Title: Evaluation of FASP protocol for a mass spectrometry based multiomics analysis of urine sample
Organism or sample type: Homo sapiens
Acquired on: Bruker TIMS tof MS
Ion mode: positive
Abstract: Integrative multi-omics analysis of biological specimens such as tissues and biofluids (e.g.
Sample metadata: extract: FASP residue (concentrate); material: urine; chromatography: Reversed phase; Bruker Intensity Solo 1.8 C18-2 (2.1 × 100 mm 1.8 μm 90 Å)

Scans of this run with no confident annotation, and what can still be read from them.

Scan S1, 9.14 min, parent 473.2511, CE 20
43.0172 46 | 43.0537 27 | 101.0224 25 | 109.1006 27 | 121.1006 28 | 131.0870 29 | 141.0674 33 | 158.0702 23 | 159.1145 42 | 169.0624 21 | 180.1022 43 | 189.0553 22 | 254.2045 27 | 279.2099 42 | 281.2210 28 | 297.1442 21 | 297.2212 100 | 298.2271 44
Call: Best ion formula, uncertain: C27H37O7+.

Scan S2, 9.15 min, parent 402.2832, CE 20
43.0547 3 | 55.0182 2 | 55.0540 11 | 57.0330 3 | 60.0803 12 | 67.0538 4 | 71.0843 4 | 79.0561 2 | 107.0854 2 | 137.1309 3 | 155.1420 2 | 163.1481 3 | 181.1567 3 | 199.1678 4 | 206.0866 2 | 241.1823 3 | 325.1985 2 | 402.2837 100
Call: Best ion formula, uncertain: C21H40NO6+.
Fragment ions: 43.0547: C3H7+; 55.0182: C3H3O+; 55.0540: C4H7+; 57.0330: C3H5O+; 60.0803: C3H10N+; 67.0538: C5H7+; 71.0843: C5H11+; 107.0854: C8H11+; 155.1420: C10H19O+; 163.1481: C12H19+; 199.1678: C12H23O2+; 325.1985: C18H29O5+; 402.2837: C21H40NO6+ (precursor)

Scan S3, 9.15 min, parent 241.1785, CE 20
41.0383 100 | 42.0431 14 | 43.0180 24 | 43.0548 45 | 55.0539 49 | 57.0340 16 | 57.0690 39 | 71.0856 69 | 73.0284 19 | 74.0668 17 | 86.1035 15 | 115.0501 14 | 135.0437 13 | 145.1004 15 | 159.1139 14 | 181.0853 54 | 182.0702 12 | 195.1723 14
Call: Best ion formula, uncertain: C14H25O3+.
Fragment ions: 41.0383: C3H5+; 43.0180: C2H3O+; 43.0548: C3H7+; 55.0539: C4H7+; 57.0340: C3H5O+; 57.0690: C4H9+; 71.0856: C5H11+; 73.0284: C3H5O2+; 145.1004: C11H13+

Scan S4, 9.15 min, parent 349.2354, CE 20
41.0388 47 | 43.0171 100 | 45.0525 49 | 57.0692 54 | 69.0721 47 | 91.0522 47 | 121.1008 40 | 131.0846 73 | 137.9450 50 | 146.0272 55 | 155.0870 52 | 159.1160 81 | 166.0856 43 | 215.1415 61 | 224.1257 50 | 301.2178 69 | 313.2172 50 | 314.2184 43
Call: Composition C21H33O4+; not identified further.

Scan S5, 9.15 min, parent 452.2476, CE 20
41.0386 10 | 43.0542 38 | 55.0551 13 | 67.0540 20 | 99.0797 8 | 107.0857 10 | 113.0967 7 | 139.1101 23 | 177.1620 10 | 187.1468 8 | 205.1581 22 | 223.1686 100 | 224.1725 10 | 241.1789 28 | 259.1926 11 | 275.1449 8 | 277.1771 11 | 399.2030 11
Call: Small ions: 107.0857 C8H11+, 99.0797 C6H11O+, 67.0540 C5H7+, 43.0542 C3H7+, 41.0386 C3H5+.

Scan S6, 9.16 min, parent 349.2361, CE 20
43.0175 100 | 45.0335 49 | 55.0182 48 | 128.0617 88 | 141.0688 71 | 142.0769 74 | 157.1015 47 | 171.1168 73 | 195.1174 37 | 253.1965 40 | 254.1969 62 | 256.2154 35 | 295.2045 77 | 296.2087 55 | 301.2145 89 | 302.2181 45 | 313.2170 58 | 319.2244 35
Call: Composition C21H33O4+; not identified further.

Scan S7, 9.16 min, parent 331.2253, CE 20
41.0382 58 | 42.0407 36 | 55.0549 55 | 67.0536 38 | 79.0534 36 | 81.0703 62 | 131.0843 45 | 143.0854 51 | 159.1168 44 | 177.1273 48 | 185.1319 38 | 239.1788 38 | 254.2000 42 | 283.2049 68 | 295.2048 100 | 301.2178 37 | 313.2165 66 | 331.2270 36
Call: Ion C21H31O3+, likely [M+H]+ of C21H30O3; structure open.
Possible structures for C21H30O3 [M+H]+ (probability): CC12CCC(O)CC1=CCC1C2CCC2(C)C1CCC21OCC1=O, p=8%; 21-hydroxyprogesterone64-85-7, CC12CCC(=O)C=C1CCC1C2CCC2(C)C(C(=O)CO)CCC12, p=7%; CC(=O)C12OC1CC1C3CCC4CC(=O)CCC4(C)C3CCC12C, p=6%; CC1(O)OCC23CC=C4C(CCC5CC(=O)CCC45C)C2CCC13, p=5%; Bezisterim, C#CC1(O)CCC2C3C(O)C=C4CC(O)CCC4(C)C3CCC21C, p=4%; something else, p=70%
Fragment ions: 41.0382: C3H5+; 55.0549: C4H7+; 67.0536: C5H7+; 79.0534: C6H7+; 81.0703: C6H9+; 131.0843: C10H11+; 143.0854: C11H11+; 159.1168: C12H15+; 177.1273: C12H17O+; 185.1319: C14H17+; 239.1788: C18H23+; 283.2049: C20H27O+; 295.2048: C21H27O+; 331.2270: C21H31O3+ (precursor)

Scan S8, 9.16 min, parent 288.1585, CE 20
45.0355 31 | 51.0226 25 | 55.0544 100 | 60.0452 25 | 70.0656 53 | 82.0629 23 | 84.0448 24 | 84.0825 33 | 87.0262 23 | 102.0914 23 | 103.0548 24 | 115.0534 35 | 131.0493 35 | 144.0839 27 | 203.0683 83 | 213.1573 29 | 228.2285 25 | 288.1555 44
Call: Best ion formula, uncertain: C17H22NO3+.

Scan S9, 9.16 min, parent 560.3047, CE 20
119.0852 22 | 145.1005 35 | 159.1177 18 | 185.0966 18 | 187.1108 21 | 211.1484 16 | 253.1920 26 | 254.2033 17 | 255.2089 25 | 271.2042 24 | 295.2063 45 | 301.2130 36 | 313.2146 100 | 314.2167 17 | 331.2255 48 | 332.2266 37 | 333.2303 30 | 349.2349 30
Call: Best ion formula, uncertain: C27H46NO11+. This ion alone may not settle the call.

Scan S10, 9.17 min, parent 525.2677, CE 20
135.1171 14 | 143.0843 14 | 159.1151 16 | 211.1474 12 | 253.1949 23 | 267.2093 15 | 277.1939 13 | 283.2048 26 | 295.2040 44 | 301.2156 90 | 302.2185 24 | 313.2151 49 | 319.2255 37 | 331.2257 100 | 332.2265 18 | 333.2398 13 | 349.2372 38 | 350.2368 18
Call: Ion C27H41O10+, likely [M+H]+ of C27H40O10; structure open.
Possible structures for C27H40O10 [M+H]+ (probability): CC12CC(=O)C3C(CCC4CC(O)CCC43C)C1CCC2C(=O)COC1OC(C(=O)O)C(O)C(O)C1O, p=8%; CC12CC(=O)C3C(CCC4CC(OC5OC(C(=O)O)C(O)C(O)C5O)CCC43C)C1CCC2C(=O)CO, p=7%; CC12CCC(=O)CC1CCC1C2CCC2(C)C1CCC2(O)C(=O)COC1OC(C(=O)O)C(O)C(O)C1O (in silico), p=3%; something else, p=82%
Fragment ions: 135.1171: C10H15+; 143.0843: C11H11+; 211.1474: C16H19+; 253.1949: C19H25+; 267.2093: C20H27+; 277.1939: C21H25+; 283.2048: C20H27O+; 295.2040: C21H27O+; 301.2156: C20H29O2+; 313.2151: C21H29O2+; 319.2255: C20H31O3+; 331.2257: C21H31O3+; 333.2398: C21H33O3+; 349.2372: C21H33O4+

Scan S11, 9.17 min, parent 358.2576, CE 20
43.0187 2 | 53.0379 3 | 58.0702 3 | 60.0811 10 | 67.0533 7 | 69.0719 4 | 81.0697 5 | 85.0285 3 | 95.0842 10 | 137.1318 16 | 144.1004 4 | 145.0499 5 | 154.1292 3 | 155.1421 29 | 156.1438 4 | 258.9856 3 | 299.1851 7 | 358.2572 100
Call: Tentatively the lipid CAR 12:1;O (C19H35NO5, [M+H]+).
Fragment ions: 53.0379: C4H5+; 60.0811: C3H10N+; 67.0533: C5H7+; 81.0697: C6H9+; 85.0285: C4H5O2+; 95.0842: C7H11+; 137.1318: C10H17+; 144.1004: C7H14NO2+; 145.0499: C6H9O4+; 155.1421: C10H19O+; 299.1851: C16H27O5+; 358.2572: C19H36NO5+ (precursor)

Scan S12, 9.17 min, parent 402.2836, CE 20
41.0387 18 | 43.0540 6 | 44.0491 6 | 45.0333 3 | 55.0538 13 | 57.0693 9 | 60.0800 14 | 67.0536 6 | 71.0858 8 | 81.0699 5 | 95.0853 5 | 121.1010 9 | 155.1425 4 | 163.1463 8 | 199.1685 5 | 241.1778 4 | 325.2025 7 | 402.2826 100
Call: Best ion formula, uncertain: C21H40NO6+.
Fragment ions: 41.0387: C3H5+; 43.0540: C3H7+; 44.0491: C2H6N+; 45.0333: C2H5O+; 55.0538: C4H7+; 57.0693: C4H9+; 60.0800: C3H10N+; 67.0536: C5H7+; 71.0858: C5H11+; 81.0699: C6H9+; 95.0853: C7H11+; 121.1010: C9H13+; 155.1425: C10H19O+; 199.1685: C12H23O2+; 402.2826: C21H40NO6+ (precursor)

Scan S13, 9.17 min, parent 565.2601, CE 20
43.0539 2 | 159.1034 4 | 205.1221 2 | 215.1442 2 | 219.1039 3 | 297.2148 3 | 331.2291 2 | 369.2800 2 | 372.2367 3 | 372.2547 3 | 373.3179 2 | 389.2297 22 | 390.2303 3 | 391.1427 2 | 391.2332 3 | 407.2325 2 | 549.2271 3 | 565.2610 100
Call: Best ion formula, uncertain: C27H42NaO11+. A better scan would help confirm this.

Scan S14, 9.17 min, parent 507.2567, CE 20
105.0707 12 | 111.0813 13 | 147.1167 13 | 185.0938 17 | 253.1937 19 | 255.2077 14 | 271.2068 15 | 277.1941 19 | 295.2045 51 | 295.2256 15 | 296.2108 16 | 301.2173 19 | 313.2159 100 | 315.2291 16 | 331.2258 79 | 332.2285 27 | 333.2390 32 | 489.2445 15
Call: Best ion formula, uncertain: C27H39O9+.
Fragment ions: 147.1167: C11H15+; 253.1937: C19H25+; 277.1941: C21H25+; 295.2045: C21H27O+; 295.2256: C18H31O3+; 313.2159: C21H29O2+; 331.2258: C21H31O3+; 489.2445: C27H37O8+

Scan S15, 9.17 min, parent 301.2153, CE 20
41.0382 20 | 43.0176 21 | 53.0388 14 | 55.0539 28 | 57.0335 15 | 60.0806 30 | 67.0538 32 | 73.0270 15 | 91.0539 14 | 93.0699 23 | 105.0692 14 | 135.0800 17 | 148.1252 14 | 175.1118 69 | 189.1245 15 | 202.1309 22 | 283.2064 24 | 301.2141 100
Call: Best ion formula, uncertain: C20H29O2+.
Possible structures for C20H28O2 [M+H]+ (probability): Norgesterone, C=CC1(O)CCC2C3CCC4=C(CCC(=O)C4)C3CCC21C, p=23%; something else, p=77%
Fragment ions: 41.0382: C3H5+; 43.0176: C2H3O+; 53.0388: C4H5+; 55.0539: C4H7+; 57.0335: C3H5O+; 67.0538: C5H7+; 91.0539: C7H7+; 93.0699: C7H9+; 105.0692: C8H9+; 135.0800: C9H11O+; 175.1118: C12H15O+; 301.2141: C20H29O2+ (precursor)

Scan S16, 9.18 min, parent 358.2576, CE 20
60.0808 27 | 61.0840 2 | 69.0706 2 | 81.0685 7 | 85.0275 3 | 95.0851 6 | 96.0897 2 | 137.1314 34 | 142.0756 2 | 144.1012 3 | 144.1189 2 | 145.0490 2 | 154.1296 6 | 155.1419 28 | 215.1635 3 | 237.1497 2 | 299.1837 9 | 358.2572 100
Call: Tentatively the lipid CAR 12:1;O (C19H35NO5, [M+H]+).
Fragment ions: 60.0808: C3H10N+; 69.0706: C5H9+; 85.0275: C4H5O2+; 95.0851: C7H11+; 137.1314: C10H17+; 144.1012: C7H14NO2+; 145.0490: C6H9O4+; 155.1419: C10H19O+; 215.1635: C12H23O3+; 299.1837: C16H27O5+; 358.2572: C19H36NO5+ (precursor)

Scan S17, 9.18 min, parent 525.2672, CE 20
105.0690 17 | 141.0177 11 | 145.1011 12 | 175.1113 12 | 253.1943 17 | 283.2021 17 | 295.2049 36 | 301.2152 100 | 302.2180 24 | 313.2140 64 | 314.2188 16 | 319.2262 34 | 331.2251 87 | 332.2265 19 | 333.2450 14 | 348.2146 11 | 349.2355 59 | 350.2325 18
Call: Ion C27H41O10+, likely [M+H]+ of C27H40O10; structure open.
Possible structures for C27H40O10 [M+H]+ (probability): CC12CC(=O)C3C(CCC4CC(O)CCC43C)C1CCC2C(=O)COC1OC(C(=O)O)C(O)C(O)C1O, p=8%; CC12CC(=O)C3C(CCC4CC(OC5OC(C(=O)O)C(O)C(O)C5O)CCC43C)C1CCC2C(=O)CO, p=7%; CC12CCC(=O)CC1CCC1C2CCC2(C)C1CCC2(O)C(=O)COC1OC(C(=O)O)C(O)C(O)C1O (in silico), p=3%; something else, p=82%
Fragment ions: 105.0690: C8H9+; 141.0177: C6H5O4+; 145.1011: C11H13+; 175.1113: C12H15O+; 253.1943: C19H25+; 295.2049: C21H27O+; 301.2152: C20H29O2+; 313.2140: C21H29O2+; 319.2262: C20H31O3+; 331.2251: C21H31O3+; 349.2355: C21H33O4+

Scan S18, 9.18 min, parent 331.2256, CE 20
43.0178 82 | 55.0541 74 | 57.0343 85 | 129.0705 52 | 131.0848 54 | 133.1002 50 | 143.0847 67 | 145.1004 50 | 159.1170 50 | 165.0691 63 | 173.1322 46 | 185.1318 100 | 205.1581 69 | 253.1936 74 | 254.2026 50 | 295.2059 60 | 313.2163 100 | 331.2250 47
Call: Composition C21H31O3+; not identified further.
Possible structures for C21H30O3 [M+H]+ (probability): 16,17-Epoxypregnenolone, CC(=O)C12OC1CC1C3CC=C4CC(O)CCC4(C)C3CCC12C, p=13%; hydroxyprogesterone, CC(=O)C1(O)CCC2C3CCC4=CC(=O)CCC4(C)C3CCC21C, p=8%; 21-hydroxyprogesterone64-85-7, CC12CCC(=O)C=C1CCC1C2CCC2(C)C(C(=O)CO)CCC12, p=6%; something else, p=73%
Fragment ions: 43.0178: C2H3O+; 55.0541: C4H7+; 131.0848: C10H11+; 133.1002: C10H13+; 143.0847: C11H11+; 145.1004: C11H13+; 159.1170: C12H15+; 165.0691: C13H9+; 173.1322: C13H17+; 185.1318: C14H17+; 205.1581: C14H21O+; 253.1936: C19H25+; 254.2026: C19H26+•; 331.2250: C21H31O3+ (precursor)

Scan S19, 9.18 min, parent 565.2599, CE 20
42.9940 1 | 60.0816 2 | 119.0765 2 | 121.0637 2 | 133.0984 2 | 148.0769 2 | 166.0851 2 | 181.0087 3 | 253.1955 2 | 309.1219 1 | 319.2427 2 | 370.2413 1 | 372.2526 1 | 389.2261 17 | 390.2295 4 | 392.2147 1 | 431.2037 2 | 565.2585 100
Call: Best ion formula, uncertain: C27H42NaO11+. A better scan would help confirm this.

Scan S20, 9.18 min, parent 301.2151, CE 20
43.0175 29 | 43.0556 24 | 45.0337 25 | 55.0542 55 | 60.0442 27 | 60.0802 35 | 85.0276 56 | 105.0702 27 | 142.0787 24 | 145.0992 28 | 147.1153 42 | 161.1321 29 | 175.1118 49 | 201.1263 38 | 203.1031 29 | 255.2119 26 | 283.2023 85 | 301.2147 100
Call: Best ion formula, uncertain: C20H29O2+.

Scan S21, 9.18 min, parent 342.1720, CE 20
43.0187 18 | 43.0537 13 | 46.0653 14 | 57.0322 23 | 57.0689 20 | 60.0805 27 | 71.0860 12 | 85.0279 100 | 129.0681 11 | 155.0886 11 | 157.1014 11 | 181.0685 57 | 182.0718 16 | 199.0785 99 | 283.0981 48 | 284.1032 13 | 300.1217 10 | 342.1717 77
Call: Precursor loses C3H9N to 283.0981. Small ions: 85.0279 C4H5O2+, 60.0805 C3H10N+, 46.0653 C2H8N+, 43.0537 C3H7+. Possible markers: 85.0279 (the acylcarnitine marker).

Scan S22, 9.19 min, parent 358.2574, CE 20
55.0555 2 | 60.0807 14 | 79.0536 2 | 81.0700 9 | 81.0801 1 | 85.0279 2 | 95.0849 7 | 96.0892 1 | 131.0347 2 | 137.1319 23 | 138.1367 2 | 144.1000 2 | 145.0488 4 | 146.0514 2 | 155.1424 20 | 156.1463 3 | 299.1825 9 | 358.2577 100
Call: Tentatively the lipid CAR 12:1;O (C19H35NO5, [M+H]+).
Fragment ions: 60.0807: C3H10N+; 79.0536: C6H7+; 81.0700: C6H9+; 85.0279: C4H5O2+; 95.0849: C7H11+; 137.1319: C10H17+; 145.0488: C6H9O4+; 155.1424: C10H19O+; 358.2577: C19H36NO5+ (precursor)

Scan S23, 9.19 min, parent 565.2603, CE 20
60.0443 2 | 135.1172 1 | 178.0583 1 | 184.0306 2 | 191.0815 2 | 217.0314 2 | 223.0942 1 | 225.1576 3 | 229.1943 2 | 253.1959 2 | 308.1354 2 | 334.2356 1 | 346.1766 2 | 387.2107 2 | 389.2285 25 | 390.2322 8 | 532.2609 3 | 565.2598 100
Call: Best ion formula, uncertain: C27H42NaO11+.
Fragment ions: 135.1172: C10H15+; 217.0314: C6H10NaO7+; 223.0942: C10H16NaO4+; 229.1943: C17H25+; 389.2285: C21H34NaO5+; 565.2598: C27H42NaO11+ (precursor)

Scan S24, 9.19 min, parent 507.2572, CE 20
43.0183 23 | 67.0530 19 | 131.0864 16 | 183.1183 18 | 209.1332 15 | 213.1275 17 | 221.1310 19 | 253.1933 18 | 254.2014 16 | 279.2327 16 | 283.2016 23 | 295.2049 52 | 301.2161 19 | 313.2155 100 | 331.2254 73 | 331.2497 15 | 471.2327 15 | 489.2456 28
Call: Best ion formula, uncertain: C27H39O9+.
Possible structures for C27H38O9 [M+H]+ (probability): 11-Hydroxyprogesterone 11-glucuronide, CC(=O)C1CCC2C3CCC4=CC(=O)CCC4(C)C3C(OC3OC(C(=O)O)C(O)C(O)C3O)CC12C, p=12%; something else, p=88%
Fragment ions: 43.0183: C2H3O+; 67.0530: C5H7+; 213.1275: C15H17O+; 221.1310: C17H17+; 253.1933: C19H25+; 254.2014: C19H26+•; 295.2049: C21H27O+; 301.2161: C20H29O2+; 313.2155: C21H29O2+; 331.2254: C21H31O3+; 489.2456: C27H37O8+

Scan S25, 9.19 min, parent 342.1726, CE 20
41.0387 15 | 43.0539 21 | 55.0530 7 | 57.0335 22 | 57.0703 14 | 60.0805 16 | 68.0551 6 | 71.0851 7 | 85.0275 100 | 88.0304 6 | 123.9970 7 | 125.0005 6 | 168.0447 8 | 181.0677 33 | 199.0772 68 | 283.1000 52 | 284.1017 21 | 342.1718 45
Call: Precursor loses C3H9N to 283.1000. Small ions: 85.0275 C4H5O2+, 71.0851 C5H11+, 60.0805 C3H10N+, 57.0703 C4H9+, 57.0335 C3H5O+, 43.0539 C3H7+, 41.0387 C3H5+. Possible markers: 85.0275 (the acylcarnitine marker).
